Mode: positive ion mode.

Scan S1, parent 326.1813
++++ (> 50 %) | 133.0860 [C6H13O3+]
+++ (15–50 %) | 133.0497 [C5H9O4+]	177.1121 [C8H17O4+]	221.1021 [C9H17O6+]	309.1543 [C13H25O8+]
++ (4–15 %) | 177.0759 [C7H13O5+]	221.1386 [C10H21O5+]
+ (≤ 4 %) | 243.0891	265.1276
Tentatively 1,3,6,9,12,15,18-heptaoxacycloicosan-2-one, O=C1OCCOCCOCCOCCOCCOCCO1 or a related isomer (C13H24O8, [M+NH4]+). Observed at 3.7 min.
Chance of each structure for C13H24O8 [M+NH4]+: 1,3,6,9,12,15,18-heptaoxacycloicosan-2-one, O=C1OCCOCCOCCOCCOCCOCCO1 45% | 1,4,7,10,13,16-hexaoxacyclooctadecane-2-carboxylic acid, O=C(O)C1COCCOCCOCCOCCOCCO1 5% | something else 50%

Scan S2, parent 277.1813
++++ (> 50 %) | 221.1174
++ (4–15 %) | 149.0599	165.0549	193.1224	235.1696
+ (≤ 4 %) | 109.1012	201.1276	249.1465	259.1670
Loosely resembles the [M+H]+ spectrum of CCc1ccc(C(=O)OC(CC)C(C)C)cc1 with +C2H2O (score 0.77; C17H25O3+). Observed at 3.7 min.

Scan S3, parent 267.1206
++++ (> 50 %) | 267.1201 [C12H20NaO5+ (precursor)]
+++ (15–50 %) | 151.0727 [C7H12NaO2+]	153.0884 [C7H14NaO2+]	197.1147 [C9H18NaO3+]	209.0786 [C9H14NaO4+]
++ (4–15 %) | 123.0802 [C8H11O+]	179.0685 [C8H12NaO3+]	179.1044 [C9H16NaO2+]	193.0834 [C9H14NaO3+]	209.1168 [C12H17O3+]	221.1526
+ (≤ 4 %) | 121.1007 [C9H13+]	123.1172 [C9H15+]	135.1168 [C10H15+]	137.0954 [C9H13O+]	140.1436	167.0671 [C7H12NaO3+]	169.0854 [C9H13O3+]	203.1430	249.1077	249.1459	249.1837
Best ion formula, uncertain: C12H20NaO5+. The call may need more than this one scan. Observed at 4.0 min.

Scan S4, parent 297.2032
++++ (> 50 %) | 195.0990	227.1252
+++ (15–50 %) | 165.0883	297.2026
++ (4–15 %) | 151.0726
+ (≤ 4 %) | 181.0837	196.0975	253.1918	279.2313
Tentative formulas, best first: C15H30NaO4+ 0.08. Observed at 4.1 min.

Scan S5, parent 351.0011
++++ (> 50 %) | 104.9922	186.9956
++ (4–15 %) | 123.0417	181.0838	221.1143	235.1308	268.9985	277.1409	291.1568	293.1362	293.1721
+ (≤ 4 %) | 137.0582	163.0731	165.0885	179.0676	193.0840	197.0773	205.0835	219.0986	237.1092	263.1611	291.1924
Probably not a sample metabolite as such: salt cluster ion, C8H12O8Na5+. Observed at 3.9 min.

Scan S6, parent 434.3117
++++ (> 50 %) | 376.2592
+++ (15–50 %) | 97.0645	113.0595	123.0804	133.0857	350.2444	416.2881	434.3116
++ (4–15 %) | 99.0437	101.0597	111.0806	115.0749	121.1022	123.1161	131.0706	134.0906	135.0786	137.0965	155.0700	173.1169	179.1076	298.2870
Small ions: 137.0965 C9H13O+, 131.0706 C6H11O3+, 123.1161 C9H15+, 111.0806 C7H11O+. Observed at 3.7 min.

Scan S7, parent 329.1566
++++ (> 50 %) | 255.1205 [C11H20NaO5+]	329.1577 [C14H26NaO7+ (precursor)]
+++ (15–50 %) | 137.0574 [C6H10NaO2+]	183.0628 [C7H12NaO4+]	197.0787 [C8H14NaO4+]	197.1149 [C9H18NaO3+]
++ (4–15 %) | 123.0416 [C5H8NaO2+]	138.0651	139.0731 [C6H12NaO2+]	164.9206	181.0837 [C8H14NaO3+]	195.0994 [C9H16NaO3+]	255.1569 [C12H24NaO4+]
+ (≤ 4 %) | 98.9840	125.0210	136.0494	165.0520	213.1089	237.1112	239.0892 [C10H16NaO5+]	246.9237	269.1724
Best ion formula, uncertain: C14H26NaO7+. Another ion of the same compound would help confirm this. Observed at 3.8 min.

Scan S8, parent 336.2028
++++ (> 50 %) | 252.1345 [C14H20O4+•]
+++ (15–50 %) | 318.1838
++ (4–15 %) | 95.0856 [C7H11+]	97.0645 [C6H9O+]	99.0440 [C5H7O2+]	101.0596 [C5H9O2+]	123.0805 [C8H11O+]	151.0506	168.0769	169.0854 [C9H13O3+]	207.1144
+ (≤ 4 %) | 111.0452	113.8677	115.0747	119.9198	123.1175	124.1130	137.0940	162.1274	174.8206	204.1374	273.3176
Best ion formula, uncertain: C15H30NO7+. The call may need more than this one scan. Observed at 3.5 min.

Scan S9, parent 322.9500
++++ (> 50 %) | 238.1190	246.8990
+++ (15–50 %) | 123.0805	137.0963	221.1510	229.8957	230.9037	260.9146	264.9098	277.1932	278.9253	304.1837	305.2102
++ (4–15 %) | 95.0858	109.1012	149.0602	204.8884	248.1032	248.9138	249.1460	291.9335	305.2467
Small ions: 109.1012 C8H13+, 95.0858 C7H11+. Observed at 3.6 min.

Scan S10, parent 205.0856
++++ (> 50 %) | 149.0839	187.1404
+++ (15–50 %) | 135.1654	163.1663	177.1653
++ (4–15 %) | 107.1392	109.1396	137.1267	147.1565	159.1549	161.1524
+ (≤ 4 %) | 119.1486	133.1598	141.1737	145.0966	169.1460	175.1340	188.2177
Best ion formula, uncertain: C12H13O3+. A better scan would help confirm this. Much of the strong signal is not assigned to this ion. Observed at 3.7 min.

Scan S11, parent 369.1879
++++ (> 50 %) | 105.0698 [C8H9+]	123.0417 [C5H8NaO2+]	181.0837 [C8H14NaO3+]	183.0629 [C7H12NaO4+]	221.1153 [C11H18NaO3+]	237.1101 [C11H18NaO4+]	295.1520 [C14H24NaO5+]
+++ (15–50 %) | 137.0575 [C6H10NaO2+]	177.0888 [C9H14NaO2+]	179.1044 [C9H16NaO2+]	193.0839 [C9H14NaO3+]	195.0994 [C9H16NaO3+]	197.0789 [C8H14NaO4+]	197.1151 [C9H18NaO3+]	223.0944 [C10H16NaO4+]	235.1307 [C12H20NaO3+]	237.1464 [C12H22NaO3+]	251.1261 [C12H20NaO4+]	295.1882 [C15H28NaO4+]	309.1680 [C15H26NaO5+]	309.2037	311.1833 [C15H28NaO5+]
Ion C17H30NaO7+, likely [M+Na]+ of C17H30O7; structure open. A better scan would help confirm this. Observed at 3.8 min.

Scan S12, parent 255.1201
++++ (> 50 %) | 181.0837 [C8H14NaO3+]	255.1205 [C11H20NaO5+ (precursor)]
+++ (15–50 %) | 104.9922	123.0416 [C5H8NaO2+]
++ (4–15 %) | 137.0574 [C6H10NaO2+]	138.0654	195.1379	197.0788 [C8H14NaO4+]	197.1151 [C9H18NaO3+]	237.1844
+ (≤ 4 %) | 183.0627	195.1003	223.0949 [C10H16NaO4+]
Best ion formula, uncertain: C11H20NaO5+. Observed at 3.8 min.

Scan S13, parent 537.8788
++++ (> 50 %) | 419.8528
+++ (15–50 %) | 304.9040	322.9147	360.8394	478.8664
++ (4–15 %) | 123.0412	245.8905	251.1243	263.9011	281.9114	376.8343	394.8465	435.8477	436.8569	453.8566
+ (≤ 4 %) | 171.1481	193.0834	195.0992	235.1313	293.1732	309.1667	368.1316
Likely inorganic or metal-containing ion. Observed at 3.8 min.

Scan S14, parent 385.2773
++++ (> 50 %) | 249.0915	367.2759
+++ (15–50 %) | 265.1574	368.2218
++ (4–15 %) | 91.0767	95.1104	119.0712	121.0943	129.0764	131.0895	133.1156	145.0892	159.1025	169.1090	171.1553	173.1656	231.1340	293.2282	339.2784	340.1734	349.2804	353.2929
Small ions: 173.1656 C9H21N2O+, 159.1025 C8H15O3+, 119.0712 C5H11O3+. Observed at 3.4 min.

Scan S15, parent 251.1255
++++ (> 50 %) | 251.1253 [C12H20NaO4+ (precursor)]
+++ (15–50 %) | 193.0838 [C9H14NaO3+]
++ (4–15 %) | 233.1170
+ (≤ 4 %) | 123.0806 [C8H11O+]	123.1169	128.9536	149.0600 [C9H9O2+]	163.1096 [C9H16NaO+]	178.0864	205.1224	233.1539
Ion C12H20NaO4+, likely [M+Na]+ of C12H20O4; structure open. Observed at 3.9 min.

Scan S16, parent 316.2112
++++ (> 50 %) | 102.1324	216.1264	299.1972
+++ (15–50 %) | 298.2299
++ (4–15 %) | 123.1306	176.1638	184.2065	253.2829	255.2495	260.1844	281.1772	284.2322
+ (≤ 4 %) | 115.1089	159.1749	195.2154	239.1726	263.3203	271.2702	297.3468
The ion is C16H30NO5+. A better scan would help confirm this. Much of the strong signal is not assigned to this ion. Observed at 3.5 min.

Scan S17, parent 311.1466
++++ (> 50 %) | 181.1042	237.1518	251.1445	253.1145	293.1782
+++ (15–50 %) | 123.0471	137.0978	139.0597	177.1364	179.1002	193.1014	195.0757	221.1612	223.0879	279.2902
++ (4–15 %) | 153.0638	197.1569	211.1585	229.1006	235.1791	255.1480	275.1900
Best ion formula, uncertain: C14H24NaO6+. A better scan would help confirm this. Much of the strong signal is not assigned to this ion. Observed at 3.9 min.

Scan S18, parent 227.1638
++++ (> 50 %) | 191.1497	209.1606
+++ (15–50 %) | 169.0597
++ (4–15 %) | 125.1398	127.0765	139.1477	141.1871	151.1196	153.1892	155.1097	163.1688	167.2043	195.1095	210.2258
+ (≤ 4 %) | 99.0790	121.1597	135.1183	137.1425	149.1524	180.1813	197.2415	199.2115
The ion is C13H23O3+. A better scan would help confirm this. Much of the strong signal is not assigned to this ion. Observed at 3.8 min.

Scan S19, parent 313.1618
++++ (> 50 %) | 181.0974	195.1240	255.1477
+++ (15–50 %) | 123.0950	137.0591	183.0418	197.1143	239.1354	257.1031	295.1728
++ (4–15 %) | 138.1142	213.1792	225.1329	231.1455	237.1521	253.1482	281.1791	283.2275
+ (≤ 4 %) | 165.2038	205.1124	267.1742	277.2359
Best ion formula, uncertain: C14H26NaO6+. A better scan would help confirm this. Much of the strong signal is not assigned to this ion. Observed at 3.8 min.

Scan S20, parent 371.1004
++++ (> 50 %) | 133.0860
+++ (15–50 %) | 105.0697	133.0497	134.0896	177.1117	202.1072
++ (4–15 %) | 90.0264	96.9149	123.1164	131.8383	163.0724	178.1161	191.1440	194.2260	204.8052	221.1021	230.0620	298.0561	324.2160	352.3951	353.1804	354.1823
Small ions: 123.1164 C9H15+, 105.0697 C8H9+. Observed at 3.6 min.

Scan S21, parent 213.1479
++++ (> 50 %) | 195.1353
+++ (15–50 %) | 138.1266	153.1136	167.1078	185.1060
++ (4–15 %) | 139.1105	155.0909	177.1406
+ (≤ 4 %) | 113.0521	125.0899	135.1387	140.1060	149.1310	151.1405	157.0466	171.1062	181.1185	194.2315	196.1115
Best ion formula, uncertain: C12H21O3+. Observed at 3.6 min.

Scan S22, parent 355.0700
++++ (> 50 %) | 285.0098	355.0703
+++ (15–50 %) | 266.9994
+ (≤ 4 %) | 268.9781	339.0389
Likely siloxane background ion. Observed at 4.1 min.

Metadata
Organism or sample type: Homo sapiens
Mass spectrometer: LTQ Orbitrap Velos
Treatment: mock infection
Material: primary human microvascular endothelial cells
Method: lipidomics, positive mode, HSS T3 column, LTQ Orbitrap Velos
Extract: MPLEx chloroform phase (lipids)
Time: 48 h
Project: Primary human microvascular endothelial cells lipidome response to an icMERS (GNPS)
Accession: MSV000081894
